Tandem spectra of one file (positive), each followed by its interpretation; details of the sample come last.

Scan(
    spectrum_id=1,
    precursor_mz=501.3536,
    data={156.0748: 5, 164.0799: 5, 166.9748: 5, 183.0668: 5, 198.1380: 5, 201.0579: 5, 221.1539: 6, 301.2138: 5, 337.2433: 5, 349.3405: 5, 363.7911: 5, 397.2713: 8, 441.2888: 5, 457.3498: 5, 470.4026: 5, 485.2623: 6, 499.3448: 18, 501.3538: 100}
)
No confident formula. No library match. Retention 11.4 min.

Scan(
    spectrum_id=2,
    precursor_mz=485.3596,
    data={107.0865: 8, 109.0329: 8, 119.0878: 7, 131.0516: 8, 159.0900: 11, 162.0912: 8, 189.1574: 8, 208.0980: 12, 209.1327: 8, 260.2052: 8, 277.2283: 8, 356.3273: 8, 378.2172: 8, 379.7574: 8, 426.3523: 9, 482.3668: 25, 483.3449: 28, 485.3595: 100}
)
No confident formula. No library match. Retention 11.1 min.

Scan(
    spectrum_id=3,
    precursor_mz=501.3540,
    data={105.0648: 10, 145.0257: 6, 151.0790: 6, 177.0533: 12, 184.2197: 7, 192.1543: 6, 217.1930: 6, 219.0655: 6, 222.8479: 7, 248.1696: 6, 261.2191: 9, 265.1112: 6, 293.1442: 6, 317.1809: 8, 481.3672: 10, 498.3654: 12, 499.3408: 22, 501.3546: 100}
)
Low-mass fragments fit 105.0648 C3H9N2O2+. No confident formula. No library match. Retention 11.2 min.

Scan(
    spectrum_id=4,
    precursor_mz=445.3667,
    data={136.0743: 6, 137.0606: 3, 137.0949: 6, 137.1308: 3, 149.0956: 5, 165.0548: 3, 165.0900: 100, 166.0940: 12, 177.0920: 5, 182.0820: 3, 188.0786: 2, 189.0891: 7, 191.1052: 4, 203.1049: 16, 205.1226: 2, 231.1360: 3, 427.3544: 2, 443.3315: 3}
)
Tentative composition C29H49O3+. A better scan would help confirm this. Estimated probability 0.86. Retention 11.2 min.
Annotated peaks: 137.0949 = C9H13O+ | 149.0956 = C10H13O+ | 165.0900 = C10H13O2+ | 191.1052 = C12H15O2+

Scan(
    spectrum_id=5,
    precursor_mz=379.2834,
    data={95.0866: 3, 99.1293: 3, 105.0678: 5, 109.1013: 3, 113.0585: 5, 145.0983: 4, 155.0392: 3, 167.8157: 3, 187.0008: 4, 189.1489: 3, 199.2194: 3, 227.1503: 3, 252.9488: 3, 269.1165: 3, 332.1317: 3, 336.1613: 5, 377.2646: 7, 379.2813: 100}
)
Tentative composition C23H39O4+. A better scan would help confirm this. Retention 11.8 min.

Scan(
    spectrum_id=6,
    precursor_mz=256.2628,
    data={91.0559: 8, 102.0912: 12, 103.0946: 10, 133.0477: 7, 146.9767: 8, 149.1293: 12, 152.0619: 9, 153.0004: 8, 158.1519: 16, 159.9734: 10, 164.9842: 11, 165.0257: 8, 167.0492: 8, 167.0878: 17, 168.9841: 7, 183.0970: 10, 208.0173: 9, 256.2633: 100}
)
Tentative composition C16H34NO+. A better scan would help confirm this. Retention 11.3 min.

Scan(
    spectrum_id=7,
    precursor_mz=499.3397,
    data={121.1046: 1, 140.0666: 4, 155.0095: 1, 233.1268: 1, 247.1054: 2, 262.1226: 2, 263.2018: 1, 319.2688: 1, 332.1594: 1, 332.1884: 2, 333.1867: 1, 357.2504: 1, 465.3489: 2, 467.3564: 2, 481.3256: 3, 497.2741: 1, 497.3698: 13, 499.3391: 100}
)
No confident formula. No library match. Retention 11.8 min.

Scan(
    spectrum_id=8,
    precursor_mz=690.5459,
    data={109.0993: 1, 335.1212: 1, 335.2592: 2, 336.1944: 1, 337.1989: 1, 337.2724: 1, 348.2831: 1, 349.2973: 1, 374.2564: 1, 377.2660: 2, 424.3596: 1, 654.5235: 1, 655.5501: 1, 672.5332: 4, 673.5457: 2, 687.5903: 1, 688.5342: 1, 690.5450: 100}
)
Losses from the precursor: H2O to 672.5332, 2 H2O to 654.5235. No confident formula. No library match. Retention 11.0 min.

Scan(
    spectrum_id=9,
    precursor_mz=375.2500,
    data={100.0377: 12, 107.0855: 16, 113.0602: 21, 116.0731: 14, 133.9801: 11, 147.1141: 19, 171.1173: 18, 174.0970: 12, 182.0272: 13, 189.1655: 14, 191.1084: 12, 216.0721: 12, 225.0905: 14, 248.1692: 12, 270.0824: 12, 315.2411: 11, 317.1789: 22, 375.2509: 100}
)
Tentative composition C23H35O4+. A better scan would help confirm this. Some main peaks are unassigned, so the spectrum may be mixed. Retention 11.3 min.

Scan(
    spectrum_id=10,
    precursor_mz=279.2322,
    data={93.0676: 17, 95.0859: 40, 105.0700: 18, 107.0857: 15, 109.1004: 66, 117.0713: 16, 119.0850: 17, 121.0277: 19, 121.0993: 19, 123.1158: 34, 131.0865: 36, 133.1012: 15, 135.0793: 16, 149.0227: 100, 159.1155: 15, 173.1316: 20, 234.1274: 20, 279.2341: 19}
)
Composition C18H31O2+; not identified further. Retention 11.1 min.

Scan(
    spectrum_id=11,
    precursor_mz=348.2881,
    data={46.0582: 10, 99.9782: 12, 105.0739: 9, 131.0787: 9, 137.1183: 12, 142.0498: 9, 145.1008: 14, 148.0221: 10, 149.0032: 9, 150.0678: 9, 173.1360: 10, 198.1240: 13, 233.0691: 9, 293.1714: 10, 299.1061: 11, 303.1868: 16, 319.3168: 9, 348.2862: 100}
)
Composition C20H39NNaO2+; not identified further. Another ion of the same compound would help confirm this. Retention 11.0 min.

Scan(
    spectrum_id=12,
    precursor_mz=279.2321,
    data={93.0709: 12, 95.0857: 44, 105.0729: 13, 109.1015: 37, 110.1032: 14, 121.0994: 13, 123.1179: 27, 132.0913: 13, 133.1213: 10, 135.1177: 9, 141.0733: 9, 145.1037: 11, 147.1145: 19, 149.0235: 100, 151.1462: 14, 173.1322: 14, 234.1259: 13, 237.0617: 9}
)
Composition C18H31O2+; not identified further. Some main peaks are unassigned, so the spectrum may be mixed. Retention 11.1 min.

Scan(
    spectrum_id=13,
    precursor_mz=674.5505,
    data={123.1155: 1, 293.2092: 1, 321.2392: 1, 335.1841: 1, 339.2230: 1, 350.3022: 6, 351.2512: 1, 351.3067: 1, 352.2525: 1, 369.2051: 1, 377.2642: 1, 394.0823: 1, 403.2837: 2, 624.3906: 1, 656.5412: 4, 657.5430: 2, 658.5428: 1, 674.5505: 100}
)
Losses from the precursor: H2O to 656.5412. Formula candidates: C37H76N3O5S+ (74% of fragment height). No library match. Retention 11.9 min.

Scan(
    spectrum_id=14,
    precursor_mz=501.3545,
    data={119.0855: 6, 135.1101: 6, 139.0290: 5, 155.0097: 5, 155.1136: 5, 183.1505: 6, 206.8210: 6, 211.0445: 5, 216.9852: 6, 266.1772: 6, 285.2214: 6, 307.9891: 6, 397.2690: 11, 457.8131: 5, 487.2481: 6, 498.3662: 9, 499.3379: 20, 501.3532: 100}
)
Low-mass fragments fit 119.0855 C9H11+. No confident formula. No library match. Retention 11.4 min.

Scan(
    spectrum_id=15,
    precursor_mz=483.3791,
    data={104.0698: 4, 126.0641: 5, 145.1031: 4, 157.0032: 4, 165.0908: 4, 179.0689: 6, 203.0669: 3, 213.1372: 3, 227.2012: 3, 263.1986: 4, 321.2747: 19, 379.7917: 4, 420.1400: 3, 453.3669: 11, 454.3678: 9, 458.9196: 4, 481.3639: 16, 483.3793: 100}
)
Losses from the precursor: CH2O to 453.3669. Low-mass fragments fit 104.0698 C4H10NO2+. Formula candidates: C27H51N2O5+ (60% of fragment height). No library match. Retention 11.8 min.

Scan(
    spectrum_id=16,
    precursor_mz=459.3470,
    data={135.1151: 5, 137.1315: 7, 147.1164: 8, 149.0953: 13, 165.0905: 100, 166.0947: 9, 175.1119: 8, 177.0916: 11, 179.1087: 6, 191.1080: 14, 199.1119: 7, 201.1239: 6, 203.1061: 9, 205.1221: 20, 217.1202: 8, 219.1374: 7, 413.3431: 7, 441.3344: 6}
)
Likely formula C29H46O4 ([M+H]+, ion C29H47O4+). Likely class: Prenol lipids. Estimated probability 0.70. Retention 11.8 min.
Annotated peaks: 137.1315 = C10H17+ | 147.1164 = C11H15+ | 149.0953 = C10H13O+ | 165.0905 = C10H13O2+ | 175.1119 = C12H15O+ | 177.0916 = C11H13O2+ | 199.1119 = C14H15O+ | 203.1061 = C13H15O2+ | 205.1221 = C13H17O2+ | 219.1374 = C14H19O2+ | 413.3431 = C28H45O2+ loss of CH2O2 | 441.3344 = C29H45O3+ loss of H2O
Chance of each structure for C29H46O4 [M+H]+: CC(=CCCC(C)CCCC(C)CCCC1(C)CCc2c(C)c(O)c(C)c(C)c2O1)C(=O)O (in silico) (0.14) | Cc1c(C)c2c(c(C=O)c1O)CCC(C)(C(=O)CCC(C)CCCC(C)CCCC(C)C)O2 (0.10) | other (0.76)

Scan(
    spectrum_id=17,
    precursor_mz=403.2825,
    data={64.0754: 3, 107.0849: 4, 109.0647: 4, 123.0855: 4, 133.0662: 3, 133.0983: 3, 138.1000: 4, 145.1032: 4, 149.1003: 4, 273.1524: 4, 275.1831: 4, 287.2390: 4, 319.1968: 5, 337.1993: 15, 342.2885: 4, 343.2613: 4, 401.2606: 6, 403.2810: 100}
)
Tentative composition C25H39O4+. A better scan would help confirm this. Retention 11.9 min.

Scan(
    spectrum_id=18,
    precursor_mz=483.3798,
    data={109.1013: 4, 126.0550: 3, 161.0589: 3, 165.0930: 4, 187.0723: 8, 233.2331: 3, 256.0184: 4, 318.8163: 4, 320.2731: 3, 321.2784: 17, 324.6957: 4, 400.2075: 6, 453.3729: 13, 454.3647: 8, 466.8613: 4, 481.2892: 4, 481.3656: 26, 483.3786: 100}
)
Low-mass fragments fit 126.0550 C6H8NO2+, 109.1013 C8H13+. No confident formula. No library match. Retention 11.9 min.

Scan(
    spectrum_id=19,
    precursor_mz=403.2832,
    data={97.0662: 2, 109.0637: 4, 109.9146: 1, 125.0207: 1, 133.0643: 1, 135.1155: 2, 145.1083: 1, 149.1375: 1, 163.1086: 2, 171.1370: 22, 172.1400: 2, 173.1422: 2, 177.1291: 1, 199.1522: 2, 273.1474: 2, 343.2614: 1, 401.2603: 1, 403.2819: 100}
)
Tentative composition C25H39O4+. A better scan would help confirm this. Estimated probability 0.78. Retention 11.9 min.
Annotated peaks: 109.0637 = C7H9O+ | 133.0643 = C9H9O+ | 171.1370 = C10H19O2+ | 273.1474 = C17H21O3+ loss of C8H18O | 343.2614 = C23H35O2+ loss of C2H4O2 | 403.2819 = C25H39O4+ (precursor)

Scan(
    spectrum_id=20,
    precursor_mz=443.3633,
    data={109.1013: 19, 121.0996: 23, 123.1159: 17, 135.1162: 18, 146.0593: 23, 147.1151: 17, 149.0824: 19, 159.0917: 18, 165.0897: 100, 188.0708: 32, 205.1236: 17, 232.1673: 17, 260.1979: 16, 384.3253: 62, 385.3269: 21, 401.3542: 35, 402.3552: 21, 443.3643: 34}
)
Formula candidates: C28H47N2O2+ (61% of fragment height). The first would be C28H46N2O2 as [M+H]+. If C28H47N2O2+: peaks explained: 401.3542 C26H45N2O+, 384.3253 C26H42NO+, 188.0708 C11H10NO2+, 165.0897 C10H13O2+, 159.0917 C10H11N2+, 146.0593 C9H8NO+, 135.1162 C10H15+, 123.1159 C9H15+, 109.1013 C8H13+. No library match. Retention 11.9 min.

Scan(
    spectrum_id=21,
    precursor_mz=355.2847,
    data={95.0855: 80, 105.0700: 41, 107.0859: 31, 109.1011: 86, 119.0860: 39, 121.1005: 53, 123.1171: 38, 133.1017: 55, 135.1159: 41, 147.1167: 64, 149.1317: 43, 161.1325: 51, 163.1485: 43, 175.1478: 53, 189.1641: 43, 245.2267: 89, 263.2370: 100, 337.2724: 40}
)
Likely formula C21H38O4 ([M+H]+, ion C21H39O4+). Estimated probability 0.91. Retention 11.0 min.
Annotated peaks: 95.0855 = C7H11+ | 105.0700 = C8H9+ | 107.0859 = C8H11+ | 109.1011 = C8H13+ | 119.0860 = C9H11+ | 121.1005 = C9H13+ | 123.1171 = C9H15+ | 133.1017 = C10H13+ | 135.1159 = C10H15+ | 147.1167 = C11H15+ | 149.1317 = C11H17+ | 161.1325 = C12H17+ loss of C9H22O4 | 163.1485 = C12H19+ loss of C9H20O4 | 175.1478 = C13H19+ loss of C8H20O4 | 189.1641 = C14H21+ loss of C7H18O4 | 245.2267 = C18H29+ loss of C3H10O4 | 263.2370 = C18H31O+ loss of C3H8O3 | 337.2724 = C21H37O3+ loss of H2O

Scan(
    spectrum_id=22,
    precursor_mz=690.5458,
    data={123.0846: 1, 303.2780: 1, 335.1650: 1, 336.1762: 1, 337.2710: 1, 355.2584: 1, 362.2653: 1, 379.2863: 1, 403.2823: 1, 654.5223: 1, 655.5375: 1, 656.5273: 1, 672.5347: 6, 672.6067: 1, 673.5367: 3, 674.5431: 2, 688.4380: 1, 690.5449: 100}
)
Tentative composition C45H72NO4+. Estimated probability 0.57. Retention 11.9 min.
Annotated peaks: 335.1650 = C22H23O3+ | 337.2710 = C21H37O3+ | 379.2863 = C26H37NO+• | 403.2823 = C25H39O4+ | 654.5223 = C45H68NO2+ loss of 2 H2O | 672.5347 = C45H70NO3+ loss of H2O | 690.5449 = C45H72NO4+ (precursor)

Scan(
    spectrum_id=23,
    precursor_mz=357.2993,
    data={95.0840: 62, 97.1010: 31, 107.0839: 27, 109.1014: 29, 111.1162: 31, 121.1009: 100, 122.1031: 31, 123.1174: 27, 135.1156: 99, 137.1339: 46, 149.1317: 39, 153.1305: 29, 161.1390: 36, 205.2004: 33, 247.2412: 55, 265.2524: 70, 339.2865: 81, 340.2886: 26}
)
Likely formula C21H40O4 ([M+H]+, ion C21H41O4+). Retention 11.7 min.

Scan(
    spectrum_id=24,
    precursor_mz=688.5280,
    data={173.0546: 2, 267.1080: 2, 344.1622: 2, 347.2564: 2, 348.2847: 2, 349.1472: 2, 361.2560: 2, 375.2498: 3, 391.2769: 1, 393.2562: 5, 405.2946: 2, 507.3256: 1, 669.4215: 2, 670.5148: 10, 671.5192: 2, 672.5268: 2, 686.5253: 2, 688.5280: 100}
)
Losses from the precursor: H2O to 670.5148. Low-mass fragments fit 173.0546 C6H9N2O4+. No confident formula. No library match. Retention 11.3 min.

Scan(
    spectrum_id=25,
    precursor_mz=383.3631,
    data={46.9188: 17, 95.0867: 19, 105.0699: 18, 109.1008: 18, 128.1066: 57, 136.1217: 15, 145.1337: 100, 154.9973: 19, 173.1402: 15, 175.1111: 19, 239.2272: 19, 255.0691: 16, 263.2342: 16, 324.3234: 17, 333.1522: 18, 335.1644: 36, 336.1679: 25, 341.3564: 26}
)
Tentative composition C23H47N2O2+. A better scan would help confirm this. Some main peaks are unassigned, so the spectrum may be mixed. Retention 11.0 min.

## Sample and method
The study covers: Homo sapiens, Rattus norvegicus
MS platform: maXis
Preparation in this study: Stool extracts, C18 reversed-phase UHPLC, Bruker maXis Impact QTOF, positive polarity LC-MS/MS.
Material: stool
Method: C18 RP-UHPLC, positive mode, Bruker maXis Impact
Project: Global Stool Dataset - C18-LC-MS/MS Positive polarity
